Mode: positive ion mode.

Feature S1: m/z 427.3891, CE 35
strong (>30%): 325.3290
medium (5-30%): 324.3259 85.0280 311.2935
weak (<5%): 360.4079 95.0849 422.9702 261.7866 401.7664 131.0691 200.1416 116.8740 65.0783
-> Tentative composition C25H51N2O3+. A better scan would help confirm this. Much of the strong signal is not assigned to this ion. Observed at 2.8 min.

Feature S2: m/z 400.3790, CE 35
strong (>30%): 311.2939 [C20H39O2+ (C4H11NO lost)] 400.3785 [precursor]
medium (5-30%): 271.1535
weak (<5%): 71.0853 83.0852
-> Tentatively 2-hydroxyethyl-dimethyl-(2-octadecanoyloxyethyl)azanium, CCCCCCCCCCCCCCCCCC(=O)OCC[N+](C)(C)CCO or a related isomer (C24H50NO3, [M]+). (p = 0.51). Observed at 2.9 min.
Structure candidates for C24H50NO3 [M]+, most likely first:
  2-hydroxyethyl-dimethyl-(2-octadecanoyloxyethyl)azanium, CCCCCCCCCCCCCCCCCC(=O)OCC[N+](C)(C)CCO: 0.41
  other: 0.59

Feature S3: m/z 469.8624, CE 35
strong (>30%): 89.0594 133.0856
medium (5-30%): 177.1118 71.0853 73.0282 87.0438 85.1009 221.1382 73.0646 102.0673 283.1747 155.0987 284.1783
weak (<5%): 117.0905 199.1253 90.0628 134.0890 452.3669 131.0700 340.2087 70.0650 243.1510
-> Small ions: 89.0594 C4H9O2+, 87.0438 C4H7O2+, 85.1009 C6H13+, 73.0646 C4H9O+, 73.0282 C3H5O2+, 71.0853 C5H11+. The spectrum may be mixed. Observed at 2.8 min.

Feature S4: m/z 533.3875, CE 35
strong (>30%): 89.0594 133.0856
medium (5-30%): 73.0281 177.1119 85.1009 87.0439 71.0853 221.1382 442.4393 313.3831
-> Small ions: 89.0594 C4H9O2+, 87.0439 C4H7O2+, 85.1009 C6H13+, 73.0281 C3H5O2+, 71.0853 C5H11+. Candidate ion formulas, none certain: C29H57O6S+ (89% of fragment height). Observed at 2.9 min.

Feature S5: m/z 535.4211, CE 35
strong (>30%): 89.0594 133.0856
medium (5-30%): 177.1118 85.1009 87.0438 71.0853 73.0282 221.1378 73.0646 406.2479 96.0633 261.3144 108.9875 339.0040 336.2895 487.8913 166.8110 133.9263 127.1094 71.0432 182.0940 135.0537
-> Small ions: 89.0594 C4H9O2+, 87.0438 C4H7O2+, 85.1009 C6H13+, 73.0646 C4H9O+, 73.0282 C3H5O2+, 71.0853 C5H11+. The spectrum may be mixed. Observed at 2.8 min.

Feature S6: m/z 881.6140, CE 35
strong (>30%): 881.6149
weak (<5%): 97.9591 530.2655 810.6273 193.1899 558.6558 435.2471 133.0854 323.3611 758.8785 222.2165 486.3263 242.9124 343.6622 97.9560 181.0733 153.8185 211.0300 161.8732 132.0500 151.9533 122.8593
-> Tentative composition C44H90NaO15+. Another ion of the same compound would help confirm this. Observed at 2.9 min.

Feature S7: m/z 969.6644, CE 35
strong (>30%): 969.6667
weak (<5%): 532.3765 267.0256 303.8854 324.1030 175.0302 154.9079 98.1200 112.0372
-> Tentative composition C48H98NaO17+. Another ion of the same compound would help confirm this. Observed at 2.8 min.

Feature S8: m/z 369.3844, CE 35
strong (>30%): 324.3253 [C21H42NO+ (C2H7N lost)] 369.3839 [precursor]
weak (<5%): 86.0963 85.1009 71.0855
-> [M+H]+ of C23H48N2O; probably Stearamidopropyl dimethylamine, CCCCCCCCCCCCCCCCCC(=O)NCCCN(C)C or a near isomer. Likely class: Fatty Acyls. (p = 0.81). Observed at 2.9 min.
Structure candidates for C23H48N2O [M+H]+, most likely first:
  Stearamidopropyl dimethylamine, CCCCCCCCCCCCCCCCCC(=O)NCCCN(C)C: 0.81
  other: 0.19

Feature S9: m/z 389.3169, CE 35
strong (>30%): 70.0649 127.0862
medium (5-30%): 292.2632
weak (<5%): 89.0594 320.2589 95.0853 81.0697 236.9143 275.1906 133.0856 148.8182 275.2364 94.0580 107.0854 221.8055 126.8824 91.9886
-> Small ions: 127.0862 C6H11N2O+, 70.0649 C4H8N+. Candidate ion formulas, none certain: C24H41N2O2+ (68% of fragment height). Observed at 2.8 min.

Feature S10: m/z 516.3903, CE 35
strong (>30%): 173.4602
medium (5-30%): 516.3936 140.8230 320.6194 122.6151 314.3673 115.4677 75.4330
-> Tentative composition C28H54NO7+. A better scan would help confirm this. Much of the strong signal is not assigned to this ion. Observed at 2.8 min.

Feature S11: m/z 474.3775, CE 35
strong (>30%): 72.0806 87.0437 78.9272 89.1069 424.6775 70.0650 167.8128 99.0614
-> Tentative composition C26H52NO6+. A better scan would help confirm this. Observed at 2.9 min.

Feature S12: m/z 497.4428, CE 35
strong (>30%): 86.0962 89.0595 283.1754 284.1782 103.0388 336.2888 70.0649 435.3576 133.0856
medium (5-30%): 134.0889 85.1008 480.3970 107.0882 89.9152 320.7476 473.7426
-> Small ions: 103.0388 C4H7O3+, 89.0595 C4H9O2+, 86.0962 C5H12N+, 85.1008 C6H13+, 70.0649 C4H8N+. The spectrum may be mixed. Observed at 2.9 min.

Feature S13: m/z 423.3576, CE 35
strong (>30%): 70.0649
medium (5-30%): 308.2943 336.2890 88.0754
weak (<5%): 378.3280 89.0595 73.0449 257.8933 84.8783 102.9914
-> Small ions: 88.0754 C4H10NO+, 70.0649 C4H8N+. Observed at 2.9 min.

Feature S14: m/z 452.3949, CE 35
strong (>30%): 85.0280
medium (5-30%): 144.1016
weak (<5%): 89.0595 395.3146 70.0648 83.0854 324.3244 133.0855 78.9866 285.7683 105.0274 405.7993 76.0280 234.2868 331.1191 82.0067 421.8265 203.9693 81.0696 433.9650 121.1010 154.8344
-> Small ions: 144.1016 C7H14NO2+, 85.0280 C4H5O2+. Observed at 2.8 min.

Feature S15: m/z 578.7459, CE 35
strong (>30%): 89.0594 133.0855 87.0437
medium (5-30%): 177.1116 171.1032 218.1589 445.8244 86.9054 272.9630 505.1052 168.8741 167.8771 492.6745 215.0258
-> Small ions: 89.0594 C4H9O2+, 87.0437 C4H7O2+. The spectrum may be mixed. Observed at 2.8 min.

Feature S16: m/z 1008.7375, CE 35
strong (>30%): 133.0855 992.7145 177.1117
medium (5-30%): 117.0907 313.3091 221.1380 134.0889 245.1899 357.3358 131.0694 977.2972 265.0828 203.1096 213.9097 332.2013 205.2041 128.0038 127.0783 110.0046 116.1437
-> Small ions: 117.0907 C6H13O2+. Observed at 2.8 min.

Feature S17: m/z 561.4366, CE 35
strong (>30%): 129.1019 [C6H13N2O+] 362.3047 [C23H40NO2+] 334.3101 [C22H40NO+]
medium (5-30%): 490.3633 [C28H48N3O4+ (C4H9N lost)] 543.4273 [C32H55N4O3+ (H2O lost)] 433.3410 [C26H45N2O3+] 462.3694 416.9861 408.8429 543.4955 452.2097 446.2204 129.8881 134.8495 540.1505
-> Tentative composition C32H57N4O4+. (p = 0.73). Observed at 2.9 min.

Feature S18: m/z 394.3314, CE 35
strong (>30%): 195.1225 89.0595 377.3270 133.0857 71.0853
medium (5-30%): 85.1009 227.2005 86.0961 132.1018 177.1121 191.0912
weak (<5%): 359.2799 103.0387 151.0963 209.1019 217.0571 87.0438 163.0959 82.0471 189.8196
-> Small ions: 132.1018 C6H14NO2+, 89.0595 C4H9O2+, 86.0961 C5H12N+, 85.1009 C6H13+, 71.0853 C5H11+. Observed at 2.9 min.

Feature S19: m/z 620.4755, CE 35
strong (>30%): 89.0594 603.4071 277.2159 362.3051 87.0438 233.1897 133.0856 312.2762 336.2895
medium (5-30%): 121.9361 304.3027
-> Small ions: 89.0594 C4H9O2+, 87.0438 C4H7O2+. The spectrum may be mixed. Observed at 2.8 min.

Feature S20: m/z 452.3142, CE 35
strong (>30%): 89.0595 239.1486 280.2996 [C19H38N+] 133.0856 71.0853 [C5H11+] 241.2159 [C15H29O2+] 452.3139 [precursor]
medium (5-30%): 103.0387 [C4H7O3+] 298.3100 [C19H40NO+] 85.1009 [C6H13+] 163.1327 [C8H19O3+] 349.2950 195.1220 155.0702 [C8H11O3+] 177.1119 87.0440 [C4H7O2+] 434.3051 243.2318 [C15H31O2+] 435.3661 235.1176 253.1281 145.1219 [C8H17O2+]
-> Tentative composition C22H47NO6P+. (p = 0.66) The spectrum may be mixed. Observed at 2.8 min.

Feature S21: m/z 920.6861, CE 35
strong (>30%): 133.0855 177.1117 [C8H17O4+] 904.6641
medium (5-30%): 313.3088 [C20H41O2+] 117.0907 [C6H13O2+] 221.1375 [C10H21O5+] 314.3123 357.3359 [C22H45O3+] 178.1159 689.2351 134.0891 549.0235 222.1411 218.2524 216.0505 [C8H10NO6+] 175.8398 243.9682
-> Tentatively CCCCCCCCCCCCCCCCOCCOCCOCCOCCOCCOCCOCCOCCOCCOCCOCCOCCOCCOCCOCCO or a related isomer (C46H94O16, [M+NH4]+). (p = 0.53). Observed at 2.8 min.
Structure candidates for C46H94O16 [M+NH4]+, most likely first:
  CCCCCCCCCCCCCCCCOCCOCCOCCOCCOCCOCCOCCOCCOCCOCCOCCOCCOCCOCCOCCO: 0.53
  other: 0.47

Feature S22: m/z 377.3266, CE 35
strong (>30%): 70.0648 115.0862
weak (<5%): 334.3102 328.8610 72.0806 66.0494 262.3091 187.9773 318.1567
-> Candidate ion formulas, none certain: C22H41N4O+ (70% of fragment height). Top candidate: [M+H]+ of C22H40N4O. If C22H41N4O+: assigned ions: 115.0862 C5H11N2O+, 70.0648 C4H8N+. Observed at 2.9 min.

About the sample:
Sample origin: Homo sapiens
Instrument: Obitrap ID-X Tribrid
Sample: clinical group: deceased body donor; decomposition stage: Fresh; time: 2-10 days (fresh, pre-placement); material: tibial bone; method: reversed-phase C18, positive ESI, lipidomics
Study: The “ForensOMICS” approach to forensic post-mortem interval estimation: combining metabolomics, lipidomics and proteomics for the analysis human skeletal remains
